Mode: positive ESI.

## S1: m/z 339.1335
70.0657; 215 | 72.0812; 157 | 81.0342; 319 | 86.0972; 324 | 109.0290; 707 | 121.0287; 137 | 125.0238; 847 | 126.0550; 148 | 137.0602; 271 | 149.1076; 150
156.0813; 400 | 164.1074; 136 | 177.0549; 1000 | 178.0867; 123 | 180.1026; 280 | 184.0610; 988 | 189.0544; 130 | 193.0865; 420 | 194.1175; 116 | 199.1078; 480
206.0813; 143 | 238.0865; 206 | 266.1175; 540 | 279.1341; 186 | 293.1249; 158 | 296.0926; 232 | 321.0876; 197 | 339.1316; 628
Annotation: Tentative formulas, best first: C19H19N2O4+, score 0.88; C11H23N4O6S+, score 0.11. The first would be C19H18N2O4 as [M+H]+. Assuming C19H19N2O4+: peaks explained: 296.0926 C17H14NO4+, 238.0865 C15H12NO2+, 206.0813 C11H12NO3+, 193.0865 C11H13O3+, 184.0610 C8H10NO4+, 180.1026 C10H14NO2+, 178.0867 C10H12NO2+, 177.0549 C10H9O3+, 164.1074 C10H14NO+, 156.0813 C11H10N+, 149.1076 C9H13N2+, 137.0602 C8H9O2+, 126.0550 C6H8NO2+, 125.0238 C6H5O3+, 121.0287 C7H5O2+, 109.0290 C6H5O2+, 86.0972 C5H12N+, 81.0342 C5H5O+, 72.0812 C4H10N+, 70.0657 C4H8N+. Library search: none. Retention 8.9 min.

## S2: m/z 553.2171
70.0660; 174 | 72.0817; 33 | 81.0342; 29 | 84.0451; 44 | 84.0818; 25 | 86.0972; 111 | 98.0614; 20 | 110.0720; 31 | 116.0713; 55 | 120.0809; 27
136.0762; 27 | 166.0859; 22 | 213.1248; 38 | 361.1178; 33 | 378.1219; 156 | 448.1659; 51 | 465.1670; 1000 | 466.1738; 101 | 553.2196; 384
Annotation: By mass alone: 116.0713 C5H10NO2+, 86.0972 C5H12N+, 70.0660 C4H8N+. Possible markers: 70.0660 (proline immonium). Formula: undetermined. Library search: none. Retention 8.9 min.

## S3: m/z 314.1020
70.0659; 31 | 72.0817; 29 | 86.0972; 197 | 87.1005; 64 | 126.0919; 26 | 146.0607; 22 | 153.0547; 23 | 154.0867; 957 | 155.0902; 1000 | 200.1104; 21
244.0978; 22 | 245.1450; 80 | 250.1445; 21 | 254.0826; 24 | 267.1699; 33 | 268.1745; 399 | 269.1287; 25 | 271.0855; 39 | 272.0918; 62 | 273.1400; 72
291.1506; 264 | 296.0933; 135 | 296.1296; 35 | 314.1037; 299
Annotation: The ion is C17H16NO5+. This ion alone may not settle the call. Retention 8.9 min.

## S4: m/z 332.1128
70.0657; 59 C4H8N+ | 72.0816; 94 C4H10N+ | 81.0341; 59 C5H5O+ | 86.0973; 136 C5H12N+ | 132.0443; 34 | 146.0605; 175 C9H8NO+ | 178.0979; 64 | 200.1073; 52 C13H14NO+ | 226.0867; 47 C14H12NO2+ | 243.0272; 85
244.0310; 264 | 244.0973; 39 | 269.1294; 35 | 271.0830; 31 | 272.0931; 110 C15H14NO4+ | 286.0728; 34 | 286.1091; 88 C16H16NO4+ | 286.1521; 47 | 296.0953; 125 | 296.1273; 32
313.2133; 52 | 314.0672; 118 | 314.1036; 1000 C17H16NO5+ | 314.1429; 63 | 314.1740; 102 | 314.2141; 36 | 315.1048; 42 | 332.1162; 39 C17H18NO6+ precursor
Annotation: Ion C17H18NO6+, likely [M+H]+ of C17H17NO6; structure open. (p = 0.83). Retention 8.9 min.

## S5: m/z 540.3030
60.0452; 115 C2H6NO+ | 70.0660; 240 C4H8N+ | 72.0815; 46 C4H10N+ | 81.0346; 31 | 84.0456; 29 | 86.0972; 747 C5H12N+ | 110.0717; 24 | 116.0716; 25 | 120.0813; 25 | 127.1235; 48 C7H15N2+
155.1182; 246 C8H15N2O+ | 162.1031; 22 | 173.1291; 1000 C8H17N2O2+ | 177.0551; 22 | 181.0978; 100 C9H13N2O2+ | 183.1497; 95 C10H19N2O+ | 201.1241; 170 C9H17N2O3+ | 209.0927; 201 C10H13N2O3+ | 211.1447; 186 C11H19N2O2+ | 245.1867; 44 C12H25N2O3+
268.1313; 35 | 278.1136; 27 | 296.1257; 103 C13H18N3O5+ | 310.2153; 51 | 324.2285; 36 | 363.2041; 116 | 381.2130; 114 | 456.2939; 24
Annotation: Ion C25H42N5O8+, likely [M+H]+ of C25H41N5O8; structure open. (p = 0.86). Retention 8.9 min.

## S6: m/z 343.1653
70.0660; 53 C4H8N+ | 72.0816; 30 C4H10N+ | 81.0342; 43 C5H5O+ | 86.0973; 98 C5H12N+ | 147.0928; 58 C9H11N2+ | 158.0968; 77 C11H12N+ | 178.0869; 101 C10H12NO2+ | 181.0501; 75 C9H9O4+ | 199.0873; 51 C12H11N2O+ | 200.0909; 124
202.0873; 118 C12H12NO2+ | 203.0939; 45 | 210.0750; 52 | 215.1187; 88 C13H15N2O+ | 227.0825; 103 C13H11N2O2+ | 228.0857; 302 | 230.0829; 73 C13H12NO3+ | 232.0976; 343 C13H14NO3+ | 256.1217; 55 C15H16N2O2+• | 257.1132; 74
260.0927; 44 C14H14NO4+ | 297.1258; 74 C17H17N2O3+ | 299.1047; 39 C16H15N2O4+ | 315.1400; 33 | 320.1500; 32 | 325.1205; 50 | 326.1398; 173 C19H20NO4+ | 343.1682; 1000 C19H23N2O4+ precursor
Annotation: Ion C19H23N2O4+, likely [M+H]+ of C19H22N2O4; structure open. (p = 0.77). Retention 8.9 min.

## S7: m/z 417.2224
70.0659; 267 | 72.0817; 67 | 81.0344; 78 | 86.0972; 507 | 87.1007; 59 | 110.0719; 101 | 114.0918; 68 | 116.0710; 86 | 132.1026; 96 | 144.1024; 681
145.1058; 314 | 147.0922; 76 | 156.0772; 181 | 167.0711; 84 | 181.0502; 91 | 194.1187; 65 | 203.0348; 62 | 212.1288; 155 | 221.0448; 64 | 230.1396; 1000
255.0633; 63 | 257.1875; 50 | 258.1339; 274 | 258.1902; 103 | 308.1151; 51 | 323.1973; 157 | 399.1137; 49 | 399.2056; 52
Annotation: By mass alone: 156.0772 C6H10N3O2+, 147.0922 C9H11N2+, 144.1024 C7H14NO2+, 132.1026 C6H14NO2+, 116.0710 C5H10NO2+, 114.0918 C6H12NO+, 110.0719 C5H8N3+, 86.0972 C5H12N+, 81.0344 C5H5O+, 72.0817 C4H10N+, 70.0659 C4H8N+. Possible markers: 86.0972 (leucine or isoleucine immonium), 70.0659 (proline immonium). Tentative formulas, best first: C19H33N2O8+, score 0.27. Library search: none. Retention 8.9 min.

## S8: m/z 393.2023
70.0659; 429 C4H8N+ | 72.0816; 212 C4H10N+ | 81.0343; 83 C5H5O+ | 86.0973; 336 C5H12N+ | 96.0448; 113 C5H6NO+ | 120.0662; 173 C4H10NO3+ | 120.0812; 148 C8H10N+ | 140.1075; 82 C8H14NO+ | 147.0444; 150 C9H7O2+ | 148.0761; 107 C9H10NO+
165.0552; 185 C9H9O3+ | 166.0868; 149 C9H12NO2+ | 178.0868; 1000 C10H12NO2+ | 181.0503; 294 C9H9O4+ | 213.1026; 278 C13H13N2O+ | 213.1239; 82 C10H17N2O3+ | 215.1187; 118 C13H15N2O+ | 218.1190; 168 C13H16NO2+ | 235.1453; 111 C13H19N2O2+ | 244.0982; 110 C14H14NO3+
246.1130; 149 C14H16NO3+ | 248.0920; 156 C13H14NO4+ | 294.1505; 114 C19H20NO2+ | 303.1374; 189 | 333.1541; 86 | 349.1551; 326 | 351.1707; 128 | 375.1515; 206
Annotation: Tentative composition C20H29N2O6+. The call may need more than this one scan. (p = 0.56). Retention 8.9 min.

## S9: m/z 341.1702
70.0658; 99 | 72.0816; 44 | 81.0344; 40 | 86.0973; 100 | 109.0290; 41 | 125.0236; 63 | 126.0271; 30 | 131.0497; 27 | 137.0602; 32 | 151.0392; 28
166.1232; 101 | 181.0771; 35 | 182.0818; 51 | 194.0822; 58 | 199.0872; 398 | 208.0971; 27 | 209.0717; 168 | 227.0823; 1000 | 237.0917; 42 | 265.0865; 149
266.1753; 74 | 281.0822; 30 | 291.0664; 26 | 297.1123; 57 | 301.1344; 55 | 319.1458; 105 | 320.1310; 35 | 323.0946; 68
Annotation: By mass alone: 166.1232 C10H16NO+, 125.0236 C6H5O3+, 86.0973 C5H12N+, 70.0658 C4H8N+. Tentative formulas, best first: C16H25N2O6+, score 0.29. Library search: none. Retention 8.9 min.

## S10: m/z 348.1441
70.0661; 411 C4H8N+ | 72.0815; 241 C4H10N+ | 81.0342; 330 C5H5O+ | 86.0972; 449 C5H12N+ | 116.0710; 154 C5H10NO2+ | 120.0814; 218 C8H10N+ | 144.1023; 155 C7H14NO2+ | 146.0605; 234 C9H8NO+ | 158.1180; 120 C8H16NO2+ | 162.0927; 119 C10H12NO+
186.0920; 141 C12H12NO+ | 202.0872; 153 C12H12NO2+ | 214.0867; 133 C13H12NO2+ | 228.1019; 116 C14H14NO2+ | 244.0975; 170 C14H14NO3+ | 258.0750; 132 | 260.1284; 182 C15H18NO3+ | 274.1078; 120 C15H16NO4+ | 284.0930; 164 C16H14NO4+ | 288.0880; 132 C15H14NO5+
288.1248; 156 C16H18NO4+ | 302.1032; 327 C16H16NO5+ | 302.1398; 297 C17H20NO4+ | 320.1411; 168 | 330.0990; 310 | 330.1391; 414 | 330.2079; 142 | 348.1438; 1000 C18H22NO6+ precursor
Annotation: Ion C18H22NO6+, likely [M+H]+ of C18H21NO6; structure open. (p = 0.83). Retention 8.9 min.

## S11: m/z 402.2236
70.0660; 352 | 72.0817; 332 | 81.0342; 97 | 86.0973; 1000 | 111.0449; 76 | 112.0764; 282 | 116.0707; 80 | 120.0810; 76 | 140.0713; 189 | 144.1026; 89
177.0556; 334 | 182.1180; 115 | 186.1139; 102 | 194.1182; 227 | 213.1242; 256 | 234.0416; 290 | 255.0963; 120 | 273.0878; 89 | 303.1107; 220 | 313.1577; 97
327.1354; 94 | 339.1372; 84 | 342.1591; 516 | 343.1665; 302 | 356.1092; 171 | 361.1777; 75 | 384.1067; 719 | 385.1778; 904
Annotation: By mass alone: 144.1026 C7H14NO2+, 140.0713 C7H10NO2+, 120.0810 C8H10N+, 116.0707 C5H10NO2+, 112.0764 C6H10NO+, 111.0449 C6H7O2+, 86.0973 C5H12N+, 81.0342 C5H5O+, 72.0817 C4H10N+, 70.0660 C4H8N+. Possible markers: 86.0973 (leucine or isoleucine immonium), 70.0660 (proline immonium). Formula: undetermined. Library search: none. Retention 8.9 min.

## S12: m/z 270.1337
69.0707; 104 C5H9+ | 70.0659; 45 C4H8N+ | 81.0342; 30 C5H5O+ | 86.0970; 40 C5H12N+ | 91.0550; 27 C7H7+ | 124.0398; 174 C6H6NO2+ | 130.0871; 39 C6H12NO2+ | 136.0763; 116 C8H10NO+ | 142.0502; 135 C6H8NO3+ | 154.0871; 80 C8H12NO2+
158.1179; 39 C8H16NO2+ | 165.0702; 57 | 175.0876; 89 | 179.0946; 60 C10H13NO2+• | 181.0659; 29 C13H9O+ | 183.0811; 63 | 184.0981; 41 C9H14NO3+ | 196.1530; 127 | 199.0997; 89 C13H13NO+• | 206.1183; 29 C12H16NO2+
211.0759; 65 | 224.1269; 54 | 224.1491; 69 | 225.1398; 87 | 243.0659; 107 | 252.1242; 52 C13H18NO4+ | 253.1091; 32 C13H17O5+ | 270.1351; 1000 C13H20NO5+ precursor
Annotation: Tentative composition C13H20NO5+. (p = 0.57). Retention 8.9 min.
Ranked candidates for C13H19NO5 [M+H]+: tert-butyl 3-[2-(2,5-dioxopyrrol-1-yl)ethoxy]propanoate, CC(C)(C)OC(=O)CCOCCN1C(=O)C=CC1=O 11%; something else 89%

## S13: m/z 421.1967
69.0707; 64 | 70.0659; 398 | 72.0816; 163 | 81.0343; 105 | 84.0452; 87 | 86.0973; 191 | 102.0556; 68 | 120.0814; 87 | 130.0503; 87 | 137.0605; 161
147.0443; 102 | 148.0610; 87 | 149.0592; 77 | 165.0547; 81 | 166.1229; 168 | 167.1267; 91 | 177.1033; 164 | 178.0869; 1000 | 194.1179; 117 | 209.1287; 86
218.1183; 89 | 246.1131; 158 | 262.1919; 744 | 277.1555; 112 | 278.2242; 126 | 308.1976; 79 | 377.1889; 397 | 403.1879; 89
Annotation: By mass alone: 148.0610 C5H10NO4+, 137.0605 C8H9O2+, 130.0503 C5H8NO3+, 120.0814 C8H10N+, 102.0556 C4H8NO2+, 86.0973 C5H12N+, 84.0452 C4H6NO+, 81.0343 C5H5O+, 72.0816 C4H10N+, 70.0659 C4H8N+, 69.0707 C5H9+. Possible markers: 86.0973 (leucine or isoleucine immonium), 70.0659 (proline immonium). Formula: undetermined. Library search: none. Retention 8.9 min.

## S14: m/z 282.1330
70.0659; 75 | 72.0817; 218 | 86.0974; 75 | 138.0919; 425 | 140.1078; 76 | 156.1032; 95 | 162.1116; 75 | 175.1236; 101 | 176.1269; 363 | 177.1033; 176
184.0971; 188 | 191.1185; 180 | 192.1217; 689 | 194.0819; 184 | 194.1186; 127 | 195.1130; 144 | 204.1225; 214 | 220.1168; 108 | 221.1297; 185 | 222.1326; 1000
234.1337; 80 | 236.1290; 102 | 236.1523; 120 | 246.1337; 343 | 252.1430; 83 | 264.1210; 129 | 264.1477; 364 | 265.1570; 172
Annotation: The ion is C14H20NO5+. This scan alone may not settle the call. Retention 8.9 min.

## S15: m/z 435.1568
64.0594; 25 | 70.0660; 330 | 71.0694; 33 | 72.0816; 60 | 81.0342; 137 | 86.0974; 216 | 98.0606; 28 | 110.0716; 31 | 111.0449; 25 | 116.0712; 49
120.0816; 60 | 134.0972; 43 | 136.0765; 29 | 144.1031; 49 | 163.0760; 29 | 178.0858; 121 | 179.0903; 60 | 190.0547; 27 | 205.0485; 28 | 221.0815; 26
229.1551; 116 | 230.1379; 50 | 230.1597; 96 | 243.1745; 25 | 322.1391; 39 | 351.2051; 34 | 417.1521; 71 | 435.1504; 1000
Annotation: By mass alone: 144.1031 C7H14NO2+, 136.0765 C8H10NO+, 134.0972 C9H12N+, 120.0816 C8H10N+, 116.0712 C5H10NO2+, 111.0449 C6H7O2+, 110.0716 C5H8N3+, 98.0606 C5H8NO+, 86.0974 C5H12N+, 81.0342 C5H5O+, 72.0816 C4H10N+, 70.0660 C4H8N+. Possible markers: 120.0816 (phenylalanine immonium), 86.0974 (leucine or isoleucine immonium), 70.0660 (proline immonium). Formula: undetermined. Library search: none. Retention 8.9 min.

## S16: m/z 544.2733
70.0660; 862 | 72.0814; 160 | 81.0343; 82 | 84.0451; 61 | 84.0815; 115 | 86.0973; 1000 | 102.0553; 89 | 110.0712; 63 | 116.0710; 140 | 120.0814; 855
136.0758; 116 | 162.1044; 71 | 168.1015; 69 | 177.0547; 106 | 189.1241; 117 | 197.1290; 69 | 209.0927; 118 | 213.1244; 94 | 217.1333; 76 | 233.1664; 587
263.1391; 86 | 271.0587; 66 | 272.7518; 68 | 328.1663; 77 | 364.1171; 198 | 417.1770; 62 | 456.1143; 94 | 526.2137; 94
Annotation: By mass alone: 120.0814 C8H10N+, 116.0710 C5H10NO2+, 110.0712 C5H8N3+, 102.0553 C4H8NO2+, 86.0973 C5H12N+, 84.0815 C5H10N+, 84.0451 C4H6NO+, 81.0343 C5H5O+, 72.0814 C4H10N+, 70.0660 C4H8N+. Possible markers: 120.0814 (phenylalanine immonium), 86.0973 (leucine or isoleucine immonium), 70.0660 (proline immonium). Formula: undetermined. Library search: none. Retention 8.9 min.

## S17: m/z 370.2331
70.0660; 438 C4H8N+ | 72.0816; 239 C4H10N+ | 81.0341; 162 C5H5O+ | 86.0972; 345 C5H12N+ | 102.0557; 95 C4H8NO2+ | 112.0765; 365 C6H10NO+ | 120.0813; 246 C8H10N+ | 121.0842; 101 | 140.0711; 1000 C7H10NO2+ | 148.0760; 159 C9H10NO+
194.0817; 142 C10H12NO3+ | 195.0845; 110 | 196.1345; 95 C11H18NO2+ | 197.0598; 149 C13H9O2+ | 212.1287; 258 C11H18NO3+ | 225.1605; 99 C12H21N2O2+ | 227.1756; 198 C12H23N2O2+ | 232.0980; 132 | 274.1080; 864 | 301.1362; 358
319.1462; 264 | 324.1428; 154 | 325.2150; 102 | 329.1299; 466 | 335.1977; 231 C18H27N2O4+ | 347.1404; 195 | 352.1188; 165 | 352.1595; 108
Annotation: Tentative composition C18H32N3O5+. (p = 0.55). Retention 9.0 min.

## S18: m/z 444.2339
60.0453; 127 C2H6NO+ | 70.0660; 508 C4H8N+ | 72.0816; 342 C4H10N+ | 81.0342; 150 C5H5O+ | 86.0972; 675 C5H12N+ | 96.0451; 336 C5H6NO+ | 110.0720; 114 C5H8N3+ | 116.0709; 116 C5H10NO2+ | 120.0813; 210 C8H10N+ | 123.0445; 118 C7H7O2+
128.0709; 310 C6H10NO2+ | 132.1024; 111 C6H14NO2+ | 156.1030; 102 C8H14NO2+ | 156.1748; 208 C10H22N+ | 166.0869; 232 C9H12NO2+ | 168.0667; 306 C8H10NO3+ | 172.1339; 191 C9H18NO2+ | 186.0764; 590 C8H12NO4+ | 196.0613; 163 C9H10NO4+ | 229.1553; 138 C11H21N2O3+
251.1395; 528 C13H19N2O3+ | 267.1346; 1000 C13H19N2O4+ | 267.1653; 98 | 279.1329; 141 | 285.1136; 285 C17H17O4+ | 285.1464; 253 C13H21N2O5+ | 297.1463; 123 C14H21N2O5+ | 426.1630; 173
Annotation: Tentative composition C20H34N3O8+. This ion alone may not settle the call. (p = 0.63). Retention 8.9 min.

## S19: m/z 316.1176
70.0660; 161 C4H8N+ | 81.0344; 95 C5H5O+ | 86.0972; 324 C5H12N+ | 123.0809; 324 C8H11O+ | 124.0765; 112 C7H10NO+ | 130.0870; 90 C6H12NO2+ | 149.0603; 89 C9H9O2+ | 166.1233; 340 | 167.0706; 100 C9H11O3+ | 242.0838; 110
243.0931; 153 | 245.1130; 108 | 246.1121; 286 | 256.0970; 83 C15H14NO3+ | 262.1447; 249 | 270.0773; 139 C15H12NO4+ | 270.1132; 197 C16H16NO3+ | 271.0854; 83 | 272.0930; 181 C15H14NO4+ | 273.1013; 99
280.0991; 112 C17H14NO3+ | 280.1562; 233 | 288.1234; 799 C16H18NO4+ | 289.0979; 1000 | 298.0722; 91 | 298.1083; 173 C17H16NO4+ | 298.1678; 87 | 316.1184; 902 C17H18NO5+ precursor
Annotation: Ion C17H18NO5+, likely [M+H]+ of C17H17NO5; structure open. (p = 0.79). Retention 8.9 min.

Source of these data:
Source given for the study: cereal vinegar sediment (food)
Instrument: Q Exactive HF-X
Study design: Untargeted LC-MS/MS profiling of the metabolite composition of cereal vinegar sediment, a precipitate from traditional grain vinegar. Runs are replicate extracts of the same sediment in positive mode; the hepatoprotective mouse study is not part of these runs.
Sample: method: positive mode, HSS T3, Q Exactive HF-X; material: cereal vinegar sediment; extract: 80% methanol
Dataset: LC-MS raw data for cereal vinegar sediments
Keywords: cereal vinegar sediment, LC-MS
